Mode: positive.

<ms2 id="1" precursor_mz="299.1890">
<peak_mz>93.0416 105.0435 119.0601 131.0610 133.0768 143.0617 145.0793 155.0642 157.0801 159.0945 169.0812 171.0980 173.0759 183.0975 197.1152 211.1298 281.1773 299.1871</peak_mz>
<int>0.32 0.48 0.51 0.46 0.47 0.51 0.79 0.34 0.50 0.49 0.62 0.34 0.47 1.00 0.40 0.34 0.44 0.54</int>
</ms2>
Mass differences fit H2O to 281.1773. It comes off at 381 s.

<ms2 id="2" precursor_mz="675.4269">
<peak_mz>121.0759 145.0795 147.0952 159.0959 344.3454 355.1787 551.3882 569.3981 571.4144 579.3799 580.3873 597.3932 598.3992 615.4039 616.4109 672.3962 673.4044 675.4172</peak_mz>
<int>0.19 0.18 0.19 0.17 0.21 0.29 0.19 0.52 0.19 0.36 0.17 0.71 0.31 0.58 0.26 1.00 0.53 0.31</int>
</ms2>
Best ion formula, uncertain: C42H59O7+. A better scan would help confirm this. It comes off at 404 s.

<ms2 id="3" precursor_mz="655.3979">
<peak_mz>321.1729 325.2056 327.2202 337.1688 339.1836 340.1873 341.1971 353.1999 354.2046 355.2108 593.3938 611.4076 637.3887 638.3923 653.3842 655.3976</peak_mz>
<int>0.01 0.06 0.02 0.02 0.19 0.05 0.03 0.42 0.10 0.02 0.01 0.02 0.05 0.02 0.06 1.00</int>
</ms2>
Likely formula C40H56O6 ([M+Na]+, ion C40H56NaO6+). It comes off at 386 s.

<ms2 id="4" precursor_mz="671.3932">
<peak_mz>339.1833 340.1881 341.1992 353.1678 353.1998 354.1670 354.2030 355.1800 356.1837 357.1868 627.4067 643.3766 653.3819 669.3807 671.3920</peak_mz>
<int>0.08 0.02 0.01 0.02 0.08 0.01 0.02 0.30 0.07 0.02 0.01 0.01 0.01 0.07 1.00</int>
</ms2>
Best ion formula, uncertain: C40H56NaO7+. This ion alone may not settle the call. It comes off at 388 s.

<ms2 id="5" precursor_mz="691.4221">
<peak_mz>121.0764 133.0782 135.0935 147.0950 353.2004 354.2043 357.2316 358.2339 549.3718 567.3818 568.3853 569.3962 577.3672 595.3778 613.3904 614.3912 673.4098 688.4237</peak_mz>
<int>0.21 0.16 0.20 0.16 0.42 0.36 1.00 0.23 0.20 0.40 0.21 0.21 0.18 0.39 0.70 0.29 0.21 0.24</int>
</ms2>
Mass differences fit H2O to 673.4098. Small ions: 121.0764 C7H9N2+. It comes off at 377 s.

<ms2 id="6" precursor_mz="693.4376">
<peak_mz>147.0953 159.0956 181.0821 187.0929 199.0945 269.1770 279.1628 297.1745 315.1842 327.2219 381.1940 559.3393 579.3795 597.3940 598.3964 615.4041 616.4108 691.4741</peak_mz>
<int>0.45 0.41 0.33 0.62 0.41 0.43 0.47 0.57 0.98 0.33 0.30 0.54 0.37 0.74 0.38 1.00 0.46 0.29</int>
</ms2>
Best ion formula, uncertain: C42H61O8+. A better scan would help confirm this. Some main peaks are unassigned, so the spectrum may be mixed. It comes off at 398 s.

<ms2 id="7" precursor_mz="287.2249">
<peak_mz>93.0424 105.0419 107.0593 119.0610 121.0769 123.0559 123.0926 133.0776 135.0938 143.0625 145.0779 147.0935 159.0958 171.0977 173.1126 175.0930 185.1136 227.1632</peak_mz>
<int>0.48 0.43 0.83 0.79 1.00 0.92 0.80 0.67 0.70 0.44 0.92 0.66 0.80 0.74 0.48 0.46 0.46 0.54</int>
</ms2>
Small ions: 119.0610 C7H7N2+. It comes off at 418 s.

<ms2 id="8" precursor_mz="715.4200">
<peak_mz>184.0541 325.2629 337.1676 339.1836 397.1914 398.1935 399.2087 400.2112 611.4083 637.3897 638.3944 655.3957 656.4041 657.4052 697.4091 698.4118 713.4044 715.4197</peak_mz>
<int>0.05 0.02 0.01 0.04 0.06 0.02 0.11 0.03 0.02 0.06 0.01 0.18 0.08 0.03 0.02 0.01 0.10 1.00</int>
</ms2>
Best ion formula, uncertain: C42H60NaO8+. This ion alone may not settle the call. It comes off at 399 s.

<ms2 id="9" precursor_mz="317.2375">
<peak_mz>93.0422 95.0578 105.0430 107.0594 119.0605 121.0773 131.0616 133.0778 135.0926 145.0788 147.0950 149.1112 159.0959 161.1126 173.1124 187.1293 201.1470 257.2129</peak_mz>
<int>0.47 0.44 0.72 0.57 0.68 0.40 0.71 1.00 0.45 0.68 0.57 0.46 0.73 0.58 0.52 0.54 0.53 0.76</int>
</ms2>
No annotation. It comes off at 378 s.

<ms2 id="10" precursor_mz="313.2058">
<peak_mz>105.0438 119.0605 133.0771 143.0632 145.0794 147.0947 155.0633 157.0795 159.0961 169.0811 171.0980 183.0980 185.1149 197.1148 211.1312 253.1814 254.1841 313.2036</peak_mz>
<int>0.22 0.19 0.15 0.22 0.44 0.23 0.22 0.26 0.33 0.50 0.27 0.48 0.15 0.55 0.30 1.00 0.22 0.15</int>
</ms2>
No confident match or formula. It comes off at 369 s.

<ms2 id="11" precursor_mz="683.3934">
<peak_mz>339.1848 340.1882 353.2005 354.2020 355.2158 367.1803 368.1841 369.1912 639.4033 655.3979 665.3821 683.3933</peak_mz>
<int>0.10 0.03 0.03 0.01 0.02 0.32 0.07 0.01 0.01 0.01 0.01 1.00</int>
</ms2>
No annotation. It comes off at 389 s.

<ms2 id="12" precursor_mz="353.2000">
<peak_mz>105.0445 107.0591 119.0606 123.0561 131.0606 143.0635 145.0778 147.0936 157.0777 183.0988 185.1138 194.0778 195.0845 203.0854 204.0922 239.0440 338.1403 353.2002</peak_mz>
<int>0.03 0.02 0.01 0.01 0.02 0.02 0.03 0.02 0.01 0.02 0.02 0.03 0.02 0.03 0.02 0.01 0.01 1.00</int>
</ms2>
Small ions: 131.0606 C8H7N2+, 119.0606 C7H7N2+, 105.0445 C6H5N2+. It comes off at 369 s.

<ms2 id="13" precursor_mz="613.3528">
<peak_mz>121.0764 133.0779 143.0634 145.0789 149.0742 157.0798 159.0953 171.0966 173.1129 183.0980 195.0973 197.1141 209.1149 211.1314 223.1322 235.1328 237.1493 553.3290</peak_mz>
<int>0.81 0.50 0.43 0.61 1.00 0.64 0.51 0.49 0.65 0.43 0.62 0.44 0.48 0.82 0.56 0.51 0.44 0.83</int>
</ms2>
Mass differences fit C2H4O2 to 553.3290. Small ions: 121.0764 C7H9N2+. It comes off at 410 s.

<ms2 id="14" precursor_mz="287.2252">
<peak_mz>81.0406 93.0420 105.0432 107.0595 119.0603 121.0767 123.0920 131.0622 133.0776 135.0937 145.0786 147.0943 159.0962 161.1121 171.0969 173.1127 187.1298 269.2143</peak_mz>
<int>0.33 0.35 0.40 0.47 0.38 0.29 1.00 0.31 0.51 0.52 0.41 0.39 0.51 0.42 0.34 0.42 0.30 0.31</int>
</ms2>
Mass differences fit H2O to 269.2143. Small ions: 123.0920 C7H11N2+. It comes off at 391 s.

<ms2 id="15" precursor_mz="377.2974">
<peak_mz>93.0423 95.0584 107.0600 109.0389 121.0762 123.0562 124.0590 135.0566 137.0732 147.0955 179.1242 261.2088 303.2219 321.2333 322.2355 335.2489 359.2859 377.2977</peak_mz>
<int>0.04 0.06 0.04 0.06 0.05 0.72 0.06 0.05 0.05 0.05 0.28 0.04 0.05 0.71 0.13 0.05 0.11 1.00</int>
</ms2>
Mass differences fit H2O to 359.2859, C4H8 to 321.2333. Small ions: 121.0762 C7H9N2+, 107.0600 C6H7N2+. It comes off at 418 s.

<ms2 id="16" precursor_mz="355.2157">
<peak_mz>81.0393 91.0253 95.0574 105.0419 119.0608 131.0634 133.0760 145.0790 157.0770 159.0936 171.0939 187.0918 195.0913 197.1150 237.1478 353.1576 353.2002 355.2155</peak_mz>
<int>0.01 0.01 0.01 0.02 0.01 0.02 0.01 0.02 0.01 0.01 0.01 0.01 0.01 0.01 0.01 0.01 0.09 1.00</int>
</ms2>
Best ion formula, uncertain: C23H28N2Na+. A better scan would help confirm this. It comes off at 394 s.

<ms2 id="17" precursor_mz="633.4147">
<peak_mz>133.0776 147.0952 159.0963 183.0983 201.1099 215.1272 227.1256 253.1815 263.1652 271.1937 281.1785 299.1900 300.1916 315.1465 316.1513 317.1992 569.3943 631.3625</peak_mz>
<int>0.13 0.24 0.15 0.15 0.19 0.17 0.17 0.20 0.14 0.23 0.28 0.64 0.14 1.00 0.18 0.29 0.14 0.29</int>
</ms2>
Best ion formula, uncertain: C40H57O6+. This ion alone may not settle the call. Some main peaks are unassigned, so the spectrum may be mixed. It comes off at 385 s.

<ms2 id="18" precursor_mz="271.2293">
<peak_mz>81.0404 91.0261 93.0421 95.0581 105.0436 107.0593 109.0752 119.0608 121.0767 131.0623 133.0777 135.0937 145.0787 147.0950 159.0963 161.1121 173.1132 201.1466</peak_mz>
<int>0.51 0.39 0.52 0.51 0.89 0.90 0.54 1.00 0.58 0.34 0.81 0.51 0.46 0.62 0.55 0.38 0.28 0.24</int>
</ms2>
Unknown. It comes off at 411 s.

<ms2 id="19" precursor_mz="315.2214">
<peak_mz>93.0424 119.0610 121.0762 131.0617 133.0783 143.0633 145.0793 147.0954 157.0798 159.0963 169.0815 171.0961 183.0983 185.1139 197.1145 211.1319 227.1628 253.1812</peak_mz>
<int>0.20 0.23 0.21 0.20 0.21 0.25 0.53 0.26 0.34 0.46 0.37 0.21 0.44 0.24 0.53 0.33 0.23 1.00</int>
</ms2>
Unknown. It comes off at 368 s.

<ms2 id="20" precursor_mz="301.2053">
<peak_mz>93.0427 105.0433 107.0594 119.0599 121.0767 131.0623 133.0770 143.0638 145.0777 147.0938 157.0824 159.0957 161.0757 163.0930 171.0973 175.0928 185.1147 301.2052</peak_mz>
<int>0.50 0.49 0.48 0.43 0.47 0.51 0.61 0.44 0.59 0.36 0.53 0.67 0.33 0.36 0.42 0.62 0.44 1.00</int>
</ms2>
Unknown. It comes off at 396 s.

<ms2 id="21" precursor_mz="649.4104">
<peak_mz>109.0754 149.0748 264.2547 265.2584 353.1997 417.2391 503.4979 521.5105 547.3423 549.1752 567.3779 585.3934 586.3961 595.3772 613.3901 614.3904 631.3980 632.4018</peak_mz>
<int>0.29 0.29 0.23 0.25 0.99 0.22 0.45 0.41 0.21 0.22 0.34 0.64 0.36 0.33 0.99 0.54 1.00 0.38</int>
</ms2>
Best ion formula, uncertain: C40H57O7+. Some main peaks are unassigned, so the spectrum may be mixed. It comes off at 387 s.

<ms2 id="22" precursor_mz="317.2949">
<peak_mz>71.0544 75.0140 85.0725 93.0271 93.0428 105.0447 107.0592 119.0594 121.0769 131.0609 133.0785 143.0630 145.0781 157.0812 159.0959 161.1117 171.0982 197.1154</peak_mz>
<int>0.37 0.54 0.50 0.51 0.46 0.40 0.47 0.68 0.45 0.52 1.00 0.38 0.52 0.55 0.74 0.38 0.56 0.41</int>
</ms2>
Small ions: 105.0447 C6H5N2+. It comes off at 391 s.

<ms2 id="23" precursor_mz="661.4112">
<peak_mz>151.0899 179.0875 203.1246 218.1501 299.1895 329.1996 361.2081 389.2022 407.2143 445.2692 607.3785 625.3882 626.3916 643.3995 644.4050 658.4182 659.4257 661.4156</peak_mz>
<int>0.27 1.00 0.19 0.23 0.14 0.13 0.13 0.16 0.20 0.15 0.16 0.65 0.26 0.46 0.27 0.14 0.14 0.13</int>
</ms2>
Mass differences fit H2O to 643.3995, 2 H2O to 625.3882, 3 H2O to 607.3785. It comes off at 389 s.

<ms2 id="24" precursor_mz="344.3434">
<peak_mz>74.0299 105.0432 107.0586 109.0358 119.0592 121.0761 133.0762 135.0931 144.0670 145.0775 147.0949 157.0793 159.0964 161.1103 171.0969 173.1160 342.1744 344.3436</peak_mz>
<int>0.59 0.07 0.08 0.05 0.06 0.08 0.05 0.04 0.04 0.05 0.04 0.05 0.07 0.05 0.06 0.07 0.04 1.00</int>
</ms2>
Small ions: 121.0761 C7H9N2+. It comes off at 405 s.

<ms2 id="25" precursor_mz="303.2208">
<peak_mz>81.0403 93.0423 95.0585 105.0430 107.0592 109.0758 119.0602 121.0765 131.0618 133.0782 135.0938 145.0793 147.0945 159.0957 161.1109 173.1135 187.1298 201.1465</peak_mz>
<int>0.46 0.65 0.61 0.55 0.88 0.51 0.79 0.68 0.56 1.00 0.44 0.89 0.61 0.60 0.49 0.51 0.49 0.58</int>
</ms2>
Unassigned. It comes off at 407 s.

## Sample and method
Organism: Sarcophyton glaucum
Acquired on: maXis
Preparation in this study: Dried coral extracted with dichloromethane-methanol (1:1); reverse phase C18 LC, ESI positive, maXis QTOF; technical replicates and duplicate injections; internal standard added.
Sample: material: soft coral crude extract; extract: dichloromethane-methanol (1:1); method: C18 reverse phase, ESI positive, maXis; strain: S. glaucum clade F; latitude and longitude as deposited: 7.70 N, 134.56 E
Project: Sarcophyton coral samples from Palau
